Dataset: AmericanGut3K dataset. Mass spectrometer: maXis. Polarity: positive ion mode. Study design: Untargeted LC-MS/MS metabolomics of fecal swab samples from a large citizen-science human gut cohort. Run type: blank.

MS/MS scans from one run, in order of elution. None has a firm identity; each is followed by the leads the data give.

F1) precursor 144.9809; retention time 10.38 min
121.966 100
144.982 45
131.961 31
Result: Likely inorganic or metal-containing ion. (p = 0.80)

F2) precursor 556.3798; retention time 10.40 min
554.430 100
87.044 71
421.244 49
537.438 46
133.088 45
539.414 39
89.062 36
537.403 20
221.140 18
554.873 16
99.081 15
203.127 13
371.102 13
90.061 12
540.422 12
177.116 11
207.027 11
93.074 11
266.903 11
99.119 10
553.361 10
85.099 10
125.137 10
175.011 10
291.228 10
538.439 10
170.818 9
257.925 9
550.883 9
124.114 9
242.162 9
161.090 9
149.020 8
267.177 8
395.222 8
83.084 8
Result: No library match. No formula scored well. Low-mass fragments fit 99.081 C6H11O+, 87.044 C4H7O2+, 83.084 C6H11+.

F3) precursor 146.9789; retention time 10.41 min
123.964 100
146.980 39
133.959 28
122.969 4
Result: Likely inorganic or metal-containing ion. (p = 0.80)

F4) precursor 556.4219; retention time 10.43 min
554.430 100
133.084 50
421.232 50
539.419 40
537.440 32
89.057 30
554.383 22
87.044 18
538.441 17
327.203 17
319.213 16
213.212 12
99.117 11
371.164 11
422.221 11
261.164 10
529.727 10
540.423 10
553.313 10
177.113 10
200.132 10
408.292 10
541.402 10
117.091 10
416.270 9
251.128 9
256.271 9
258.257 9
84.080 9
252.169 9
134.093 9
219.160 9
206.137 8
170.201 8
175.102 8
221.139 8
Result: Best ion formula, uncertain: C31H58NO7+. Much of the strong signal is not assigned to this ion.

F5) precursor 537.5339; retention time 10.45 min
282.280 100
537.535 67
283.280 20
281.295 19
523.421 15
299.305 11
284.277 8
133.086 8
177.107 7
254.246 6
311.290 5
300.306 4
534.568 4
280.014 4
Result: Tentatively N-[2-(hexadecanoylamino)ethyl]hexadecanamide, CCCCCCCCCCCCCCCC(=O)NCCNC(=O)CCCCCCCCCCCCCCC or a related isomer (C34H68N2O2, [M+H]+). This scan alone may not settle the call. (p = 0.53).
Annotated peaks: 254.246 C16H32NO+; 281.295 C18H37N2+; 282.280 C18H36NO+; 299.305 C18H39N2O+; 537.535 C34H69N2O2+ (precursor)
Ranked candidates for C34H68N2O2 [M+H]+: N-[2-(hexadecanoylamino)ethyl]hexadecanamide, CCCCCCCCCCCCCCCC(=O)NCCNC(=O)CCCCCCCCCCCCCCC 0.53; not listed 0.47

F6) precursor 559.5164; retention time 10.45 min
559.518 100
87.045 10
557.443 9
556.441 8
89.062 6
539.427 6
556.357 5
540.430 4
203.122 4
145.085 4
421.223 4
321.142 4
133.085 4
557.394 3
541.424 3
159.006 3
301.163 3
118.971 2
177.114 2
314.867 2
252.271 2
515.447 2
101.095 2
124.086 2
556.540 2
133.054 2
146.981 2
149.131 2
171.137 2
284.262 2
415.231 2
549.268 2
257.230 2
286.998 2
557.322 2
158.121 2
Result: Best ion formula, uncertain: C34H68N2NaO2+. This ion alone may not settle the call.

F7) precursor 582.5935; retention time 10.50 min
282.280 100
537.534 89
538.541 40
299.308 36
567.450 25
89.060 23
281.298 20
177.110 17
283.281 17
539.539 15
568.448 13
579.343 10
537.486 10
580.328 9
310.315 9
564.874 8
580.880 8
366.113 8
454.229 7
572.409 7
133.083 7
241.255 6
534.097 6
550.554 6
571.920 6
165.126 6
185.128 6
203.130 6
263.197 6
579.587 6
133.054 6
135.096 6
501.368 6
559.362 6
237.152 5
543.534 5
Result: Tentatively N-[2-(hexadecanoylamino)ethyl]octadecanamide, CCCCCCCCCCCCCCCCCC(=O)NCCNC(=O)CCCCCCCCCCCCCCC or a related isomer (C36H72N2O2, [M+NH4]+). This scan alone may not settle the call. (p = 0.66).
Annotated peaks: 165.126 C11H17O+; 185.128 C9H17N2O2+; 282.280 C18H36NO+; 537.534 C34H69N2O2+ (C2H7N lost)
Ranked candidates for C36H72N2O2 [M+NH4]+: N-[2-(hexadecanoylamino)ethyl]octadecanamide, CCCCCCCCCCCCCCCCCC(=O)NCCNC(=O)CCCCCCCCCCCCCCC 0.66; not listed 0.34
